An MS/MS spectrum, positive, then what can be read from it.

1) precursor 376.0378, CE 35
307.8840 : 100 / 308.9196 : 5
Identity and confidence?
The ion is C15H17Cl3N3O2+. This scan alone may not settle the call. Much of the strong signal is not assigned to this ion. Retention 48.5 min.

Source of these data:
Organism listed for the study: Cucurbita maxima
Acquired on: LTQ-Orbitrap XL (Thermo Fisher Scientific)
This injection: treatment: boiled; isolate: KDRI2022_SE67_CM0001; organism: Cucurbita maxima; tissue: fruit
Data set: LC-MS analysis of boiled squash
